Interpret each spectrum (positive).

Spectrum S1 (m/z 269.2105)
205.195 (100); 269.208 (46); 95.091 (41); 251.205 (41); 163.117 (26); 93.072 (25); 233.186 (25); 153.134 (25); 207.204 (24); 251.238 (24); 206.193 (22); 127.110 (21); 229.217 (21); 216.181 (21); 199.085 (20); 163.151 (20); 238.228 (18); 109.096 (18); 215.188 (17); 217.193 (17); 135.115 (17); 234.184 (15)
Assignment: Ion formula C16H29O3+; adduct and structure open. Some main peaks are unassigned, so the spectrum may be mixed. Observed at 6.0 min.

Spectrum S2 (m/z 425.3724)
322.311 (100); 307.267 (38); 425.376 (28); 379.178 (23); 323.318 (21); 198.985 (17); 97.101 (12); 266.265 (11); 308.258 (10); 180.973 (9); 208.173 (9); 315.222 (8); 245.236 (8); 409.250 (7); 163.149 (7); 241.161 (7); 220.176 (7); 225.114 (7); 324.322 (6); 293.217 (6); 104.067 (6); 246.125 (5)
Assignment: C25H49N2O3+; most likely C25H48N2O3 as [M+H]+. No structure assigned. Likely class: Carboxylic acids and derivatives. Observed at 6.1 min.
Ranked candidates: CCCCCCCCC=CCCCCCCCC(=O)NCCC[N+](C)(C)CC(=O)[O-] as [M+H]+: 0.38; CCCCCCCCC=CCCCCCCCC(=O)NCCC[N+](C)(C)CC(=O)O as [M]+: 0.13; other: 0.49
Peak formulas, by exact mass: m/z 97.101 C7H13+; m/z 163.149 C12H19+; m/z 308.258 C19H34NO2+; m/z 322.311 C21H40NO+; m/z 425.376 C25H49N2O3+ (precursor)

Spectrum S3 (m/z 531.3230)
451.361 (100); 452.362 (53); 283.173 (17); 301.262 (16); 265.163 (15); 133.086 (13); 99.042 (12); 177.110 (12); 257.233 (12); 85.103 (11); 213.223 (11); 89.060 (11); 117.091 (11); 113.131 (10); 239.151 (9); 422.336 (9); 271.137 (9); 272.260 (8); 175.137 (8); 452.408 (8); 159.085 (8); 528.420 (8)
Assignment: Tentative composition C24H51O10S+. This scan alone may not settle the call. Observed at 6.1 min.
Ranked candidates for C24H50O10S [M+H]+: CCCCCCCCCCCCOCCOCCOCCOCCOCCOCCOS(=O)(=O)O: 0.24; other: 0.76
Peak formulas, by exact mass: m/z 89.060 C4H9O2+; m/z 113.131 C8H17+; m/z 117.091 C6H13O2+; m/z 133.086 C6H13O3+; m/z 159.085 C8H15OS+; m/z 451.361 C24H51O7+ (loss of SO3)

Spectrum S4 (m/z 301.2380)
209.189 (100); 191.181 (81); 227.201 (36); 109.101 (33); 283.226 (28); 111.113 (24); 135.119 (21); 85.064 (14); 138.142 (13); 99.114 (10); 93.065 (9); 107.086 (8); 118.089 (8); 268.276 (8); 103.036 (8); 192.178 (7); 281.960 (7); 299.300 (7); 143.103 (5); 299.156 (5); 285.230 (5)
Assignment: Ion formula C17H33O4+; adduct and structure open. This scan alone may not settle the call. Observed at 6.1 min.
Peak formulas, by exact mass: m/z 85.064 C5H9O+; m/z 107.086 C8H11+; m/z 109.101 C8H13+; m/z 209.189 C14H25O+ (loss of C3H8O3); m/z 227.201 C14H27O2+ (loss of C3H6O2); m/z 283.226 C17H31O3+ (loss of H2O)

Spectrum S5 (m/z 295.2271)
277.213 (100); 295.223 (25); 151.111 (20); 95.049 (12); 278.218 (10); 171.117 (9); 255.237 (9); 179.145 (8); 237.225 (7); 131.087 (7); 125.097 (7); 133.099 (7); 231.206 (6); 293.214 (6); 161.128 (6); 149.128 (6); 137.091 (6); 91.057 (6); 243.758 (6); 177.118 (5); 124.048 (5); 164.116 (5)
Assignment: Ion formula C18H31O3+; adduct and structure open. Observed at 6.1 min.

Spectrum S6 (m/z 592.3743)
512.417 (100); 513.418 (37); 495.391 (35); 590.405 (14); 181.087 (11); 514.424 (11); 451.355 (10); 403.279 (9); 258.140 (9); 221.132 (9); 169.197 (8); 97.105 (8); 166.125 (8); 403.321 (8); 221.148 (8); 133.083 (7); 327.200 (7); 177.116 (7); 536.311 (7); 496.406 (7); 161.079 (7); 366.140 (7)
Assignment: Tentative composition C26H58NO11S+. This scan alone may not settle the call. Observed at 6.1 min.

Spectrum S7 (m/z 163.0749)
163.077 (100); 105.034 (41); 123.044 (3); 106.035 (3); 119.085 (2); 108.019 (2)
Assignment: Tentative formulas, best first: C10H11O2+ 0.80. If C10H11O2+: peaks explained: 123.044 C7H7O2+, 119.085 C9H11+, 105.034 C7H5O+. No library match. Observed at 6.2 min.

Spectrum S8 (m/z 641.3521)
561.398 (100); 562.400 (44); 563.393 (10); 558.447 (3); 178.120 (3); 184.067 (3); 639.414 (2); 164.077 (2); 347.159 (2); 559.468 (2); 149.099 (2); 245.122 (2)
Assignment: C28H58NaO12S+; most likely C28H58O12S as [M+Na]+. No structure assigned. This ion alone may not settle the call. Observed at 6.2 min.
Peak formulas, by exact mass: m/z 561.398 C28H58NaO9+ (loss of SO3)

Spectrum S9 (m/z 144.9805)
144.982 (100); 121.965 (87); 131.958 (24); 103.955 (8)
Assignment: Reads as inorganic or metal-containing ion. Observed at 6.2 min.

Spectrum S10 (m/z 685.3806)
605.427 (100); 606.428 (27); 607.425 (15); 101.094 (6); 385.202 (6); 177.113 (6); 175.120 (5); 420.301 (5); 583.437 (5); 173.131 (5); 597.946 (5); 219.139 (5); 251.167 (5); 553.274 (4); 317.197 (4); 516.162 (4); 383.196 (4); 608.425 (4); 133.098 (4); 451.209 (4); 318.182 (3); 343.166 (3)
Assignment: C30H62NaO13S+; most likely C30H62O13S as [M+Na]+. No structure assigned. This scan alone may not settle the call. Observed at 6.2 min.
Ranked candidates for C30H62O13S [M+Na]+: CCCCCCCCCCCCOCCOCCOCCOCCOCCOCCOCCOCCOCCOS(=O)(=O)O: 0.34; other: 0.66
Peak formulas, by exact mass: m/z 173.131 C13H17+; m/z 177.113 C8H17O4+; m/z 219.139 C14H19O2+; m/z 251.167 C12H27O3S+; m/z 317.197 C16H29O6+; m/z 605.427 C30H62NaO10+ (loss of SO3)

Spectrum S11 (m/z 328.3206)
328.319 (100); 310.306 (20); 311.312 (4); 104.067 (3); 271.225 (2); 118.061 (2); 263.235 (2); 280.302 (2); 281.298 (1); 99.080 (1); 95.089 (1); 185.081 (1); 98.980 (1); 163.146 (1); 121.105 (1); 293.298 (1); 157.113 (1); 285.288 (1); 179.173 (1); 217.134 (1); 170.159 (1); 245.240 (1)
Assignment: Tentative composition C20H42NO2+. Observed at 6.2 min.

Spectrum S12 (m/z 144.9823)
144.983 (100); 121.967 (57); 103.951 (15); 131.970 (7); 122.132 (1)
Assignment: Reads as inorganic or metal-containing ion. Observed at 6.2 min.

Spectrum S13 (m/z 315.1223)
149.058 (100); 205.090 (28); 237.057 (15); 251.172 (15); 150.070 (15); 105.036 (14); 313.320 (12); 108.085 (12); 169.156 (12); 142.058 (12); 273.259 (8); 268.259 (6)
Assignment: C18H19O5+; most likely C18H18O5 as [M+H]+. No structure assigned. Some main peaks are unassigned, so the spectrum may be mixed. Observed at 6.3 min.

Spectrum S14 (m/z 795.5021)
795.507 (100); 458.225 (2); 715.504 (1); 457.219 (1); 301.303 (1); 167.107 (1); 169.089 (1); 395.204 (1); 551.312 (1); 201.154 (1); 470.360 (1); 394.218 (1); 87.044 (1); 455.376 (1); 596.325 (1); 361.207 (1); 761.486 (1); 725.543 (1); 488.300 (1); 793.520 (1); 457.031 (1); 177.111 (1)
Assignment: Tentative composition C38H76NaO15+. This ion alone may not settle the call. Observed at 6.3 min.

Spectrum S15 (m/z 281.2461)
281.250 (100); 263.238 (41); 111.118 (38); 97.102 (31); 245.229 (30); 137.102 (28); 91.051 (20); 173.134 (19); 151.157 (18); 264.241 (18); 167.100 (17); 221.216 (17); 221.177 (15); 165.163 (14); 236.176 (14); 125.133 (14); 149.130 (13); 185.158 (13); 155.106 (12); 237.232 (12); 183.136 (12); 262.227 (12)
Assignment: By mass alone: 165.163 C12H21+, 125.133 C9H17+, 111.118 C8H15+, 97.102 C7H13+. Formula: undetermined. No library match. Observed at 6.3 min.

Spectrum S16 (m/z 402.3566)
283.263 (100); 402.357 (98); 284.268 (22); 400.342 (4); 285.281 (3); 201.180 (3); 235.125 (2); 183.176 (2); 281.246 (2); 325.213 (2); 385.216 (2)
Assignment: [M]+ of C23H48NO4; a weak lead is 2-hexadecanoyloxyethyl-bis(2-hydroxyethyl)-methylazanium, CCCCCCCCCCCCCCCC(=O)OCC[N+](C)(CCO)CCO or something close to it. This scan alone may not settle the call. Observed at 6.3 min.
Ranked candidates: 2-hexadecanoyloxyethyl-bis(2-hydroxyethyl)-methylazanium, CCCCCCCCCCCCCCCC(=O)OCC[N+](C)(CCO)CCO as [M]+: 0.64; 2-[2-[2-(methylamino)ethoxy]ethoxy]ethyl hexadecanoate, CCCCCCCCCCCCCCCC(=O)OCCOCCOCCNC as [M+H]+: 0.03; other: 0.33
Peak formulas, by exact mass: m/z 283.263 C18H35O2+; m/z 402.357 C23H48NO4+ (precursor)

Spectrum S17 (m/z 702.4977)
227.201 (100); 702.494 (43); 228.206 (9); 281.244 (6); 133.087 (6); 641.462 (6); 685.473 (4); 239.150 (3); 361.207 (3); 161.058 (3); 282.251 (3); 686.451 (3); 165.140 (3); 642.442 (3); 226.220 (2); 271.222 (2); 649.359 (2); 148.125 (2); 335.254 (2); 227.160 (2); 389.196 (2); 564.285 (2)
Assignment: [M+NH4]+ of C34H68O13; a weak lead is CCCCCCCCCCCC(=O)OCCOCCOCCOCCOCCOCCOCCOCCOCCOCCOCCO or something close to it. This scan alone may not settle the call. Observed at 6.3 min.
Ranked candidates for C34H68O13 [M+NH4]+: CCCCCCCCCCCC(=O)OCCOCCOCCOCCOCCOCCOCCOCCOCCOCCOCCO: 0.62; other: 0.38
Peak formulas, by exact mass: m/z 227.201 C14H27O2+; m/z 685.473 C34H69O13+ (loss of NH3); m/z 702.494 C34H72NO13+ (precursor)

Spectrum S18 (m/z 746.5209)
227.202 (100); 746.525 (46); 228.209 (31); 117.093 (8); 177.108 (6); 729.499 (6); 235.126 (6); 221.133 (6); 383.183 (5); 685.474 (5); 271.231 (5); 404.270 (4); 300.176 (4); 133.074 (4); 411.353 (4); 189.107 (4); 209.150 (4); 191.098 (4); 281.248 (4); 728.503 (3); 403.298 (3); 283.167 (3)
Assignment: [M+NH4]+ of C36H72O14; a weak lead is CCCCCCCCCCCC(=O)OCCOCCOCCOCCOCCOCCOCCOCCOCCOCCOCCOCCO or something close to it. This scan alone may not settle the call. Observed at 6.3 min.
Ranked candidates for C36H72O14 [M+NH4]+: CCCCCCCCCCCC(=O)OCCOCCOCCOCCOCCOCCOCCOCCOCCOCCOCCOCCO: 0.62; other: 0.38
Peak formulas, by exact mass: m/z 221.133 C17H17+; m/z 227.202 C14H27O2+; m/z 300.176 C22H22N+; m/z 383.183 C23H27O5+; m/z 685.474 C34H69O13+ (loss of C2H7NO); m/z 729.499 C36H73O14+ (loss of NH3); m/z 746.525 C36H76NO14+ (precursor)

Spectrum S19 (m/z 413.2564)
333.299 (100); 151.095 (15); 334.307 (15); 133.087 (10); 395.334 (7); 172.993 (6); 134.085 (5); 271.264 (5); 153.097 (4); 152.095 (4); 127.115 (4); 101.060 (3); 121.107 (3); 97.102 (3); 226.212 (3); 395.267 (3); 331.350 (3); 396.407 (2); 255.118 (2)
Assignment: [M+H]+ of C19H40O7S; a weak lead is 2-[2-(2-tridecoxyethoxy)ethoxy]ethyl hydrogen sulfate, CCCCCCCCCCCCCOCCOCCOCCOS(=O)(=O)O or something close to it. This scan alone may not settle the call. Observed at 6.3 min.
Ranked candidates for C19H40O7S [M+H]+: 2-[2-(2-tridecoxyethoxy)ethoxy]ethyl hydrogen sulfate, CCCCCCCCCCCCCOCCOCCOCCOS(=O)(=O)O: 0.66; other: 0.34
Peak formulas, by exact mass: m/z 151.095 C6H15O4+; m/z 271.264 C17H35O2+; m/z 333.299 C19H41O4+ (loss of SO3)

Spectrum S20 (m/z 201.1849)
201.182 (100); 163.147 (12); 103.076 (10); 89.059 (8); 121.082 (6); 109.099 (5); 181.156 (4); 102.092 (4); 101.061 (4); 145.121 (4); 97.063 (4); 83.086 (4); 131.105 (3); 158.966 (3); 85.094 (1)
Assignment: By mass alone: 101.061 C5H9O2+, 89.059 C4H9O2+, 83.086 C6H11+. Formula: undetermined. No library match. Observed at 6.3 min.

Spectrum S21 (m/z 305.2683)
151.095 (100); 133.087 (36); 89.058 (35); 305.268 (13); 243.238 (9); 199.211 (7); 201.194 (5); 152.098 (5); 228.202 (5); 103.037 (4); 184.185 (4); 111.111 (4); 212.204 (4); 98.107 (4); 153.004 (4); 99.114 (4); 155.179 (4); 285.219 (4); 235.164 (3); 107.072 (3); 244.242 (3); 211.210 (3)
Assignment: C17H37O4+; most likely C17H36O4 as [M+H]+. No structure assigned. This scan alone may not settle the call. Observed at 6.3 min.
Ranked candidates for C17H36O4 [M+H]+: 2-[2-(2-undecoxyethoxy)ethoxy]ethanol, CCCCCCCCCCCOCCOCCOCCO: 0.30; 2-[2-[2-(3-methyldecoxy)ethoxy]ethoxy]ethanol, CCCCCCCC(C)CCOCCOCCOCCO: 0.04; 2-[2-[2-(2-methyldecoxy)ethoxy]ethoxy]ethanol, CCCCCCCCC(C)COCCOCCOCCO: 0.03; other: 0.63
Peak formulas, by exact mass: m/z 151.095 C6H15O4+; m/z 305.268 C17H37O4+ (precursor)

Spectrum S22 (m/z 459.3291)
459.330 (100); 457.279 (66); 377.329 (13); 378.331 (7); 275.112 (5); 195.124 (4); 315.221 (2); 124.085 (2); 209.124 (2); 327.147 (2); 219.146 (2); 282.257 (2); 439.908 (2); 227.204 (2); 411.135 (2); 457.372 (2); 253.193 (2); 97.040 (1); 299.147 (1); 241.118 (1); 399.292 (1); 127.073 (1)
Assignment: Tentative composition C23H48NaO7+. This ion alone may not settle the call. Observed at 6.3 min.

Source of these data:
Organism: Homo sapiens
MS platform: maXis
Preparation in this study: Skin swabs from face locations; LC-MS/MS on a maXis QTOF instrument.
Sample metadata: time: day 14, 24 hours after use; treatment: Colgate facial cleanser; material: facial skin swab
Dataset: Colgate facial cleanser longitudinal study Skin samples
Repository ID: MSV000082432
